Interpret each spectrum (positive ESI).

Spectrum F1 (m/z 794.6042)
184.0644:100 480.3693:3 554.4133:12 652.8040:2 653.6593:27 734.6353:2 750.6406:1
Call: Tentatively the lipid PC 38:3 (C46H86NO8P, [M+H-H2O]+). (p = 0.59). Retention 21.2 min.

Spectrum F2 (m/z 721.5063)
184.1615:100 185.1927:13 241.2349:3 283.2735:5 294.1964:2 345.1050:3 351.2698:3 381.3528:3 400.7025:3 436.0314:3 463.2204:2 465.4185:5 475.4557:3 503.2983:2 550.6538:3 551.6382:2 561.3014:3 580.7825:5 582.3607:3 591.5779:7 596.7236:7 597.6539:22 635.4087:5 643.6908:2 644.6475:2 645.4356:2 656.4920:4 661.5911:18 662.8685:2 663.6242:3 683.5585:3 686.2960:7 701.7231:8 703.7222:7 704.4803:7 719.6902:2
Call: Ion formula probably C38H73O12+. A better scan would help confirm this. Retention 21.2 min.

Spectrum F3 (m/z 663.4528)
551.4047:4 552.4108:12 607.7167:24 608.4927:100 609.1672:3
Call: Ion formula C42H64O4P+; adduct and structure open. A better scan would help confirm this. Some main peaks are unassigned, so the spectrum may be mixed. Retention 21.2 min.

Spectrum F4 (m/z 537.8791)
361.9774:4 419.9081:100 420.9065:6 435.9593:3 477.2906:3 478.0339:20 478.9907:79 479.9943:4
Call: Reads as inorganic or metal-containing ion. A better scan would help confirm this. (p = 0.78). Retention 21.3 min.

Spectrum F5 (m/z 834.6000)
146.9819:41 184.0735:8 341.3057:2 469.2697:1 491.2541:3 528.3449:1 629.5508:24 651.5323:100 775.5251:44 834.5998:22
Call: Ion formula probably C46H86NNaO8P+. (p = 0.59). Retention 21.6 min.
Fragment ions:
834.5998 C46H86NNaO8P+ precursor
775.5251 C43H77NaO8P+
146.9819 C2H5NaO4P+

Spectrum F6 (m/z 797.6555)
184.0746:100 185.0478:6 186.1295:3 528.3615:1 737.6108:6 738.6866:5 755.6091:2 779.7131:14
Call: Ion formula probably C46H90N2O6P+. A better scan would help confirm this. Retention 21.7 min.

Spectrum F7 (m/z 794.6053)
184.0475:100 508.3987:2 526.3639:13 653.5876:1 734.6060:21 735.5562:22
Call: Ion formula probably C46H85NO7P+. A better scan would help confirm this. Some main peaks are unassigned, so the spectrum may be mixed. Retention 21.7 min.

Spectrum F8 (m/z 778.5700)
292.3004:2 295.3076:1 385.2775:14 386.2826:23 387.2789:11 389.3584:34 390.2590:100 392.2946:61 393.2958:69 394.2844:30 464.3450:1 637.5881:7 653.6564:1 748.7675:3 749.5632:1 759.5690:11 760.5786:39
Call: Ion formula probably C45H81NO7P+. A better scan would help confirm this. Retention 21.7 min.

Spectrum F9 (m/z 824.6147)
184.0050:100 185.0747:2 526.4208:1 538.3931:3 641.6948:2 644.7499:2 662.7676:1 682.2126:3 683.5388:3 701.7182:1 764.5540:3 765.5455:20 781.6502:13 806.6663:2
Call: Ion formula probably C47H87NO8P+. A better scan would help confirm this. Some main peaks are unassigned, so the spectrum may be mixed. Retention 21.7 min.

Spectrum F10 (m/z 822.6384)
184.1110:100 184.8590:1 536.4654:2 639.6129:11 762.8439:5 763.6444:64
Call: Ion formula probably C48H89NO7P+. A better scan would help confirm this. Retention 21.8 min.

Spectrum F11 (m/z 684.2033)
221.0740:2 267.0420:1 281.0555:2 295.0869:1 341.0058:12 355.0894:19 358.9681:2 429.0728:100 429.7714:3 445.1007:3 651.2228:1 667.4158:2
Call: Reads as siloxane background ion. A better scan would help confirm this. (p = 0.93). Retention 21.8 min.

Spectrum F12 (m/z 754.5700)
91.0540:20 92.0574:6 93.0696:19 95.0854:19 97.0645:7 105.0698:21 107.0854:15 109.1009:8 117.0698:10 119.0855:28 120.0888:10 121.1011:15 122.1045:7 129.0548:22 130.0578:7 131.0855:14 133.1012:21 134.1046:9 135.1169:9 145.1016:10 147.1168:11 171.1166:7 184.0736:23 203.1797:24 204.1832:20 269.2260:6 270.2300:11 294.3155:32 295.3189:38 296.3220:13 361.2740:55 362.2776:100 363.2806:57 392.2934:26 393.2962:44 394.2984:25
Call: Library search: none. Formula: undetermined. Fragments with one fitting formula: 171.1166 C13H15+, 147.1168 C11H15+, 145.1016 C11H13+, 135.1169 C10H15+, 133.1012 C10H13+, 131.0855 C10H11+, 129.0548 C6H9O3+, 121.1011 C9H13+, 119.0855 C9H11+, 117.0698 C9H9+, 109.1009 C8H13+, 107.0854 C8H11+, 105.0698 C8H9+, 95.0854 C7H11+, 93.0696 C7H9+, 91.0540 C7H7+. Retention 22.0 min.

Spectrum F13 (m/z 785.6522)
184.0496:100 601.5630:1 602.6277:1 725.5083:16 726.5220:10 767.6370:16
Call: Likely the lipid SM 40:2;O2 (C45H89N2O6P, [M+H]+). (p = 0.85). Retention 22.1 min.

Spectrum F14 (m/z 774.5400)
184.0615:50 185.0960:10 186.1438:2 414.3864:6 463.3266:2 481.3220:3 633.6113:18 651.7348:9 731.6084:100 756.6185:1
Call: Ion formula probably C43H78NNaO7P+. A better scan would help confirm this. Some main peaks are unassigned, so the spectrum may be mixed. Retention 22.1 min.

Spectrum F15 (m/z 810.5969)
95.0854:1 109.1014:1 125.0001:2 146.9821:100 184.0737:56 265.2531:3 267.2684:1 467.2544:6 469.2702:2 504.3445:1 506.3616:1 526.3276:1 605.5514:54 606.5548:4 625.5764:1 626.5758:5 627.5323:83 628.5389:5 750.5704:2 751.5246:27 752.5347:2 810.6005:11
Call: Ion formula probably C44H86NNaO8P+. A better scan would help confirm this. (p = 0.88). Retention 22.1 min.
Fragment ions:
810.6005 C44H86NNaO8P+ precursor
751.5246 C41H77NaO8P+
628.5389 C35H76NNaO4P+
605.5514 C39H73O4+
467.2544 C23H41NaO6P+
146.9821 C2H5NaO4P+

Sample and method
MS platform: LTQ Velos ETD
Run type: pooled QC
Method: LC-MS/MS lipidomics positive mode
Study: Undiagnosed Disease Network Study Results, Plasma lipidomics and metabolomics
